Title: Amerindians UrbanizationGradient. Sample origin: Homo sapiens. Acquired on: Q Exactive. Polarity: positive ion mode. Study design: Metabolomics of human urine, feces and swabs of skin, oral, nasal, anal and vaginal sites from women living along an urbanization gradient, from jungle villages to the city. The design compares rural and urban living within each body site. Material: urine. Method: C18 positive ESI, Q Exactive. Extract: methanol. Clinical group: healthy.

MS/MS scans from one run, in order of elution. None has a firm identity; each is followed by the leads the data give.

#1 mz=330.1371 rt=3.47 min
57.0704;36|60.0813;24|67.0545;22|76.0218;87 [C2H6NS+]|79.0545;138 [C6H7+]|81.0701;34|85.0286;77 [C4H5O2+]|86.0967;33|91.0543;27|93.0700;104 [C7H9+]|105.0700;60 [C8H9+]|107.0856;380 [C8H11+]|109.1013;37|118.0321;101 [C4H8NOS+]|119.0856;22|121.1013;74 [C9H13+]|122.0271;999 [C3H8NO2S+]|131.0856;45 [C10H11+]|135.1169;65 [C10H15+]|144.0655;35|145.1012;23|146.0271;87 [C5H8NO2S+]|148.0734;127|149.0781;22|149.0962;110 [C10H13O+]|164.0377;443 [C5H10NO3S+]|204.0995;49|247.1696;31
Result: C15H24NO5S+; most likely C15H23NO5S as [M+H]+. No structure assigned. Estimated probability 0.90.

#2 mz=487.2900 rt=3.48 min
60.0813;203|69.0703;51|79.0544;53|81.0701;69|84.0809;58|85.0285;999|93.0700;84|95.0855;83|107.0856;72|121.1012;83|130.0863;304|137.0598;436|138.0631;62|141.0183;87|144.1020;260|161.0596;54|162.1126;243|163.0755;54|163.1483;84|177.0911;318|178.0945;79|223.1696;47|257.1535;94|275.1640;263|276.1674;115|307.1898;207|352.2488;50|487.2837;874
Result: Fragments with one fitting formula: 163.1483 C12H19+, 121.1012 C9H13+, 107.0856 C8H11+, 95.0855 C7H11+, 93.0700 C7H9+, 85.0285 C4H5O2+, 84.0809 C5H10N+, 81.0701 C6H9+, 79.0544 C6H7+, 69.0703 C5H9+, 60.0813 C3H10N+.

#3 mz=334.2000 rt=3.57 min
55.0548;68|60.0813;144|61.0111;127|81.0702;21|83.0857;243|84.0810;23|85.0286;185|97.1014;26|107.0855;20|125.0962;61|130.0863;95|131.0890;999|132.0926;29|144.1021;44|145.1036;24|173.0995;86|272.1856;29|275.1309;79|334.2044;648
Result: Fragments with one fitting formula: 85.0286 C4H5O2+, 83.0857 C6H11+, 60.0813 C3H10N+, 55.0548 C4H7+.

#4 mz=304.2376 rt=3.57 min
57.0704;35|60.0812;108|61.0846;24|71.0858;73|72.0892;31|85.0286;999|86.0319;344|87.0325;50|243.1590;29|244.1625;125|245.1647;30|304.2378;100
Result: Fragments with one fitting formula: 85.0286 C4H5O2+, 71.0858 C5H11+, 60.0812 C3H10N+.

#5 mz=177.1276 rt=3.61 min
58.0656;260|67.0545;141 [C5H7+]|79.0544;152 [C6H7+]|81.0701;245 [C6H9+]|85.0285;177|91.0543;343 [C7H7+]|93.0700;360 [C7H9+]|95.0128;213|95.0493;73 [C6H7O+]|95.0856;126 [C7H11+]|97.0650;82 [C6H9O+]|105.0700;81 [C8H9+]|107.0856;154 [C8H11+]|114.0914;209|117.0699;221 [C9H9+]|119.0492;578 [C8H7O+]|121.1012;192 [C9H13+]|130.0652;999|131.0689;341|131.0854;322 [C10H11+]|133.1012;409 [C10H13+]|135.1169;177 [C10H15+]|136.0758;94|141.0181;258|145.0284;110|149.1325;113 [C11H17+]|159.1170;553 [C12H15+]|177.1274;942 [C12H17O+ (precursor)]
Result: Composition C12H17O+; not identified further. Estimated probability 1.00.

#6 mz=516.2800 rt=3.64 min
58.0656;159 [C3H8N+]|59.0734;194|60.0813;154 [C3H10N+]|67.0546;76 [C5H7+]|69.0702;43 [C5H9+]|79.0544;37|81.0701;109 [C6H9+]|85.0285;999 [C4H5O2+]|86.0319;73|88.0394;43 [C3H6NO2+]|93.0699;69 [C7H9+]|95.0855;91 [C7H11+]|107.0855;54 [C8H11+]|109.1012;49 [C8H13+]|119.0856;42 [C9H11+]|121.1012;68 [C9H13+]|123.1168;30|130.0863;123 [C6H12NO2+]|133.1012;39|135.1167;44 [C10H15+]|141.0183;41 [C6H5O4+]|144.1020;111 [C7H14NO2+]|149.0962;144 [C10H13O+]|157.0496;69 [C7H9O4+]|167.0703;54 [C9H11O3+]|191.1795;34|215.1796;38|447.3470;34
Result: Tentative composition C25H42NO10+. Estimated probability 0.63.

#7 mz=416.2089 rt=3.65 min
67.0546;71 [C5H7+]|81.0701;157 [C6H9+]|83.0858;63 [C6H11+]|84.0446;184 [C4H6NO+]|88.0395;72 [C3H6NO2+]|93.0700;119 [C7H9+]|95.0856;121 [C7H11+]|105.0699;71 [C8H9+]|107.0856;90 [C8H11+]|109.1013;90 [C8H13+]|113.0599;68 [C6H9O2+]|119.0857;78 [C9H11+]|121.1013;86 [C9H13+]|122.0271;129 [C3H8NO2S+]|123.1170;67 [C9H15+]|130.0500;999 [C5H8NO3+]|133.1012;91 [C10H13+]|135.1168;103 [C10H15+]|149.0964;84 [C10H13O+]|162.0220;76 [C5H8NO3S+]|164.0379;61 [C5H10NO3S+]|172.0605;95 [C7H10NO4+]|175.1482;100 [C13H19+]|199.1484;70 [C15H19+]|217.1592;72 [C15H21O+]|235.1693;95 [C15H23O2+]|277.2158;170 [C18H29O2+]|293.1566;61 [C17H25O2S+]
Result: C20H34NO6S+; most likely C20H33NO6S as [M+H]+. No structure assigned. Estimated probability 0.74.

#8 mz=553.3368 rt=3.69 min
81.0701;58 [C6H9+]|85.0286;185 [C4H5O2+]|95.0854;56 [C7H11+]|97.0285;47 [C5H5O2+]|107.0855;63 [C8H11+]|119.0855;44 [C9H11+]|127.0390;47 [C6H7O3+]|145.1007;56 [C11H13+]|147.1170;57 [C11H15+]|157.1013;44 [C12H13+]|159.1170;70 [C12H15+]|161.1327;48 [C12H17+]|199.1480;77 [C15H19+]|209.1329;108 [C16H17+]|211.1487;64 [C16H19+]|213.1640;107 [C16H21+]|225.1632;65 [C17H21+]|227.1444;69 [C16H19O+]|227.1788;54 [C17H23+]|317.2268;56|319.2418;219|335.2367;141|337.2524;350|355.2634;219 [C24H35O2+]|377.2307;59 [C22H33O5+]|499.3055;999 [C30H43O6+]|500.3095;106|517.3157;168 [C30H45O7+]
Result: Likely CC(CCC(=O)OCC(=O)C(O)C(O)C(O)CO)C1CCC2C3C(O)CC4CC(O)CCC4(C)C3CC(O)C12C or a close isomer (C30H50O10, [M+H-H2O]+). Estimated probability 0.74.
Structure candidates for C30H50O10 [M+H-H2O]+, most likely first: CC(CCC(=O)OCC(=O)C(O)C(O)C(O)CO)C1CCC2C3C(O)CC4CC(O)CCC4(C)C3CC(O)C12C (0.47); CC(CCC(=O)OC(C(=O)CO)C(O)C(O)CO)C1CCC2C3C(O)CC4CC(O)CCC4(C)C3CC(O)C12C (0.11); something else (0.42)

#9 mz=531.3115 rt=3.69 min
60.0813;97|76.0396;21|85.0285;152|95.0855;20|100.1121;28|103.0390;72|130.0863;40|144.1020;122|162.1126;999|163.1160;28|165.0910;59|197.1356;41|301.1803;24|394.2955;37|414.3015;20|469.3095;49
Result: Fragments with one fitting formula: 103.0390 C4H7O3+, 85.0285 C4H5O2+, 60.0813 C3H10N+. Ranked ion formulas (unconfirmed): C26H47N2O7S+ (score 0.16, explains 97%).

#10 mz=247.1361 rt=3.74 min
55.0547;44 [C4H7+]|57.0340;69 [C3H5O+]|67.0546;295 [C5H7+]|69.0338;38|69.0702;62 [C5H9+]|71.0494;33|79.0544;49 [C6H7+]|81.0701;281 [C6H9+]|83.0493;238 [C5H7O+]|84.0445;75|85.0649;92 [C5H9O+]|91.0543;259 [C7H7+]|93.0699;160 [C7H9+]|95.0492;34|105.0699;165 [C8H9+]|107.0856;290 [C8H11+]|109.0649;57 [C7H9O+]|109.1012;625 [C8H13+]|123.1168;246 [C9H15+]|127.0753;36|129.0658;78|133.1012;999 [C10H13+]|134.1044;41|136.0757;65|141.0910;25|151.1118;974 [C10H15O+]|152.1152;42|183.1380;172 [C11H19O2+]
Result: Tentative composition C12H23O3S+. This ion alone may not settle the call. Estimated probability 0.70.

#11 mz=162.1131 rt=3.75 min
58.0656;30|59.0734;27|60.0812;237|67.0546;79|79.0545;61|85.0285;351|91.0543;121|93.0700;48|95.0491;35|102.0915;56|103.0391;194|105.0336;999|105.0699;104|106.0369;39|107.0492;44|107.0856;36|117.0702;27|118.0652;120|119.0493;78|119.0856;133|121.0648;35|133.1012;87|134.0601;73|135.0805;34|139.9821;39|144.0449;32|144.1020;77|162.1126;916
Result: Composition C7H16NO3+; not identified further.

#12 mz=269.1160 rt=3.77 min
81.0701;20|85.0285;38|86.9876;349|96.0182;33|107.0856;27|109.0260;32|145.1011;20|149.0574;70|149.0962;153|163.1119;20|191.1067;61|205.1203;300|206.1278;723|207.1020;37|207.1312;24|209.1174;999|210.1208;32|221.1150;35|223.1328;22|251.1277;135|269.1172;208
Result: Tentative composition C17H17O3+. This spectrum alone may not be enough to confirm it.

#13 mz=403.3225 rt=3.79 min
81.0701;127 [C6H9+]|93.0700;79 [C7H9+]|95.0855;205 [C7H11+]|99.0441;999 [C5H7O2+]|100.0474;87|107.0855;132 [C8H11+]|109.1012;104 [C8H13+]|113.0961;88 [C7H13O+]|119.0856;92 [C9H11+]|121.1012;110 [C9H13+]|129.0910;191 [C7H13O2+]|133.1012;94 [C10H13+]|135.1168;111 [C10H15+]|145.1012;171 [C11H13+]|147.1169;122 [C11H15+]|159.1170;152 [C12H15+]|161.1327;105 [C12H17+]|199.1481;89 [C15H19+]|213.1638;136 [C16H21+]|215.1796;96 [C16H23+]|227.1796;135 [C17H23+]|239.1793;102|241.1955;87 [C18H25+]|253.1951;189|349.2893;128 [C26H37+]|367.2995;130 [C26H39O+]|385.3103;662 [C26H41O2+]|386.3137;96
Result: Composition C26H43O3+; not identified further. Class: Steroids and steroid derivatives. A better scan would help confirm this. Estimated probability 0.94.

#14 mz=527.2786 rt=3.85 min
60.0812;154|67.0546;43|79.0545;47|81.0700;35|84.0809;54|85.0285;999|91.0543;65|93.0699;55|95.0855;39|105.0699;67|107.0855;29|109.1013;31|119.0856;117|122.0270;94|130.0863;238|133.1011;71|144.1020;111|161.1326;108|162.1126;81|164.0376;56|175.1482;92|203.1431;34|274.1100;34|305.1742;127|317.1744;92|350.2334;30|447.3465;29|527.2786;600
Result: Fragments with one fitting formula: 161.1326 C12H17+, 133.1011 C10H13+, 119.0856 C9H11+, 105.0699 C8H9+, 93.0699 C7H9+, 91.0543 C7H7+, 85.0285 C4H5O2+, 84.0809 C5H10N+, 60.0812 C3H10N+. Ranked ion formulas (unconfirmed): C26H43N2O7S+ (score 0.32, explains 100%).

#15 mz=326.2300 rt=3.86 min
60.0813;51 [C3H10N+]|67.0546;71 [C5H7+]|69.0703;96 [C5H9+]|71.0495;31|79.0544;46 [C6H7+]|81.0337;73 [C5H5O+]|81.0701;124 [C6H9+]|83.0494;36|84.0809;53 [C5H10N+]|85.0285;559 [C4H5O2+]|91.0542;35|93.0699;63 [C7H9+]|95.0491;89 [C6H7O+]|95.0856;89 [C7H11+]|99.0441;999 [C5H7O2+]|105.0698;40|107.0856;55 [C8H11+]|109.0648;41 [C7H9O+]|109.1012;71 [C8H13+]|121.1014;31|123.1168;44 [C9H15+]|133.1012;62 [C10H13+]|137.1325;40|151.1118;251 [C10H15O+]|165.1276;42 [C11H17O+]|224.1107;47|267.1591;181 [C15H23O4+]|326.2325;386 [C18H32NO4+ (precursor)]
Result: Tentative composition C18H32NO4+. Estimated probability 0.79.

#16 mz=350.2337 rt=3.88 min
60.0813;105 [C3H10N+]|81.0699;31|85.0286;999 [C4H5O2+]|95.0859;31|99.0442;270 [C5H7O2+]|107.0856;21|119.0855;21|133.1012;22|137.1328;23|144.1022;36|161.1326;432 [C12H17+]|162.1358;32|203.1433;24|259.1298;36|291.1578;108 [C17H23O4+]|350.2336;629 [C20H32NO4+ (precursor)]
Result: C20H32NO4+; most likely C20H31NO4 as [M+H]+. No structure assigned. Class: Fatty Acyls. Estimated probability 0.75.
Structure candidates for C20H31NO4 [M+H]+, most likely first: CC(C)Cc1ccc(C(C)C(=O)OC(CC(=O)[O-])C[N+](C)(C)C)cc1 (in silico) (0.15); something else (0.85)

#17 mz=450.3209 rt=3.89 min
76.0395;804 [C2H6NO2+]|81.0700;180 [C6H9+]|95.0855;178 [C7H11+]|107.0855;171 [C8H11+]|109.1012;194 [C8H13+]|119.0855;154 [C9H11+]|121.1013;184 [C9H13+]|133.1013;165 [C10H13+]|135.1168;181 [C10H15+]|145.1012;189 [C11H13+]|147.1169;351 [C11H15+]|159.1168;234 [C12H15+]|161.1326;257 [C12H17+]|173.1324;202 [C13H17+]|175.1482;399 [C13H19+]|193.1587;538 [C13H21O+]|211.1691;158 [C13H23O2+]|215.1799;186 [C16H23+]|239.1634;315 [C14H23O3+]|255.2106;999 [C19H27+]|256.2140;455|257.1737;371 [C14H25O4+]|273.2211;153 [C19H29O+]|275.1614;408|321.2573;255 [C24H33+]|339.2685;418 [C24H35O+]|414.3002;711 [C26H40NO3+]|432.3104;224 [C26H42NO4+]
Result: Likely Glycoursodeoxycholic acid, CC(CCC(=O)NCC(=O)O)C1CCC2C3C(O)CC4CC(O)CCC4(C)C3CCC12C or a close isomer (C26H43NO5, [M+H]+). Estimated probability 0.77.

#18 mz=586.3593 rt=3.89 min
81.0701;162 [C6H9+]|95.0856;66 [C7H11+]|109.1013;51 [C8H13+]|121.1012;56 [C9H13+]|133.1010;44 [C10H13+]|135.1169;98 [C10H15+]|141.0183;83 [C6H5O4+]|147.1168;68 [C11H15+]|149.1326;63 [C11H17+]|161.1327;117 [C12H17+]|162.9916;46|175.1480;90 [C13H19+]|189.1634;54 [C14H21+]|201.1637;42 [C15H21+]|215.1796;61 [C16H23+]|221.1537;47 [C14H21O2+]|243.2110;47 [C18H27+]|257.1574;65|275.2011;58 [C18H27O2+]|321.2572;57 [C24H33+]|339.2681;90|355.2637;95|356.2653;47|357.2791;999 [C24H37O2+]|358.2826;86|435.2057;117|463.2005;107|541.2319;52
Result: Tentatively hyodeoxycholate 6-O-(beta-glucuronate), CC(CCC(=O)O)C1CCC2C3CC(OC4OC(C(=O)O)C(O)C(O)C4O)C4CC(O)CCC4(C)C3CCC12C or a related isomer (C30H48O10, [M+NH4]+). Estimated probability 0.52.
Structure candidates for C30H48O10 [M+NH4]+, most likely first: hyodeoxycholate 6-O-(beta-glucuronate), CC(CCC(=O)O)C1CCC2C3CC(OC4OC(C(=O)O)C(O)C(O)C4O)C4CC(O)CCC4(C)C3CCC12C (0.23); chenodeoxycholoyl-24-O-(beta-glucuronate), CC(CCC(=O)OC1OC(C(=O)O)C(O)C(O)C1O)C1CCC2C3C(O)CC4CC(O)CCC4(C)C3CCC12C (0.10); hyodeoxycholoyl-24-O-(beta-glucuronate), CC(CCC(=O)OC1OC(C(=O)O)C(O)C(O)C1O)C1CCC2C3CC(O)C4CC(O)CCC4(C)C3CCC12C (0.06); deoxycholic acid 3-glucuronide, CC(CCC(=O)O)C1CCC2C3CCC4CC(OC5OC(C(=O)O)C(O)C(O)C5O)CCC4(C)C3CC(O)C12C (0.06); something else (0.55)

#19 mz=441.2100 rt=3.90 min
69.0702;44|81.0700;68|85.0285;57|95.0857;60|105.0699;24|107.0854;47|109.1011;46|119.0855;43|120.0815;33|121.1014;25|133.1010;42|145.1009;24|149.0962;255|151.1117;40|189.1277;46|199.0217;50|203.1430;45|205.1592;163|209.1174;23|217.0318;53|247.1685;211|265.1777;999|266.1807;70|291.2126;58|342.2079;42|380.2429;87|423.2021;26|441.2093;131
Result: Precursor loses C6H8O6 to 265.1777. Fragments with one fitting formula: 95.0857 C7H11+, 85.0285 C4H5O2+, 81.0700 C6H9+.
